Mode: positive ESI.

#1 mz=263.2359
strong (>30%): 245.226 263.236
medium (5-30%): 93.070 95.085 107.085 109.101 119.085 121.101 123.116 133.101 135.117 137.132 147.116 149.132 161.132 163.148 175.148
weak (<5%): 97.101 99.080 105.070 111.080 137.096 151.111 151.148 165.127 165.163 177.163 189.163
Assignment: Composition C18H31O+; not identified further. Likely class: Fatty Acyls. (p = 1.00). tR 585 s.
Peak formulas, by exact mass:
  263.236: C18H31O+ precursor
  245.226: C18H29+ (H2O lost)
  189.163: C14H21+ (C4H10O lost)
  177.163: C13H21+ (C5H10O lost)
  175.148: C13H19+ (C5H12O lost)
  165.163: C12H21+ (C6H10O lost)
  165.127: C11H17O+ (C7H14 lost)
  163.148: C12H19+
  161.132: C12H17+
  151.148: C11H19+
  151.111: C10H15O+
  149.132: C11H17+
  147.116: C11H15+
  137.132: C10H17+
  137.096: C9H13O+
  135.117: C10H15+
  133.101: C10H13+
  123.116: C9H15+
  121.101: C9H13+
  119.085: C9H11+
  111.080: C7H11O+
  109.101: C8H13+
  107.085: C8H11+
  105.070: C8H9+
  99.080: C6H11O+
  97.101: C7H13+
  95.085: C7H11+
  93.070: C7H9+

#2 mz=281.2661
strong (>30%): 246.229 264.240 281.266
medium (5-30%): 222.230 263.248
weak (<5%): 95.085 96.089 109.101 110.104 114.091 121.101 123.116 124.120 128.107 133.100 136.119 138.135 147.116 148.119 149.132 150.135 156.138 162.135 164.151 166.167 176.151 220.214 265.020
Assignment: Composition C18H34NO+; not identified further. What was isolated is the M+1 isotope of that ion. tR 665 s.

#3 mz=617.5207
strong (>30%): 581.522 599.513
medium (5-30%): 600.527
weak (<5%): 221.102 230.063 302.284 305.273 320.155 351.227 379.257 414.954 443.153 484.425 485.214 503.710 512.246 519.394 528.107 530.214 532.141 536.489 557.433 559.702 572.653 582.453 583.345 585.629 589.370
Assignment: Precursor loses H2O to 599.513. Candidate ion formulas, none certain: C38H69N2O4+ (50% of fragment height). The first would be C38H68N2O4 as [M+H]+. Under C38H69N2O4+: fragment formulas: 599.513 C38H67N2O3+, 302.284 C21H36N+. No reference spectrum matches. tR 693 s.

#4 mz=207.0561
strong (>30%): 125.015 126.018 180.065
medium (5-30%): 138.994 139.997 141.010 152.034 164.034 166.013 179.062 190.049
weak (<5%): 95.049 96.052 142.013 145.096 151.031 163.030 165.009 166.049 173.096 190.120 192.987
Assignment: Reads as calcium adduct ion (CaC6H16N2OCl+). (p = 0.58). tR 409 s.

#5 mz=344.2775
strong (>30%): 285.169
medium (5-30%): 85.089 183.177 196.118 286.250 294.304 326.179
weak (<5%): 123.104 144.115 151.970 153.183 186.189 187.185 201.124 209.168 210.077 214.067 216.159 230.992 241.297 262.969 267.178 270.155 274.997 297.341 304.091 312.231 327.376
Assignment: Tentative composition C19H38NO4+. Much of the strong signal is not assigned to this ion. tR 510 s.

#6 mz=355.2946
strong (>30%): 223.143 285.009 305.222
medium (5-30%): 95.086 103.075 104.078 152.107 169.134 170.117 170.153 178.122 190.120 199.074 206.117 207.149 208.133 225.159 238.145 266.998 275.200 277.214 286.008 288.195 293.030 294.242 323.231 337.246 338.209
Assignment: Tentative composition C20H39N2O3+. A better scan would help confirm this. tR 375 s.

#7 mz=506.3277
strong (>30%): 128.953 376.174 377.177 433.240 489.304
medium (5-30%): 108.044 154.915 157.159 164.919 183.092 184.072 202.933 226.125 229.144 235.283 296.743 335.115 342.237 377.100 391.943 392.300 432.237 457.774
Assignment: Precursor loses NH3 to 489.304. Low-mass fragments fit 157.159 C10H21O+, 108.044 C6H6NO+. Formula: undetermined. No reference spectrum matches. tR 833 s.

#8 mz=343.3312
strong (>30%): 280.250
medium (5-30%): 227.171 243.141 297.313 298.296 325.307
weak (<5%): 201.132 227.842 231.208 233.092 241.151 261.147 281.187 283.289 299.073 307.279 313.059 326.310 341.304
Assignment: Candidate ion formulas, none certain: C20H43N2O2+ (37% of fragment height). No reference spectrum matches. tR 806 s.

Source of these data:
Species: Mus musculus
Instrument: LTQ Orbitrap Velos
Run details: extract: MPLEx chloroform/methanol, lipid phase; strain: C57BL/6J; treatment: wild-type West Nile virus; method: LC-MS/MS lipidomics, positive mode, C18 150 mm; material: brain cortex; time: 6 days
Project: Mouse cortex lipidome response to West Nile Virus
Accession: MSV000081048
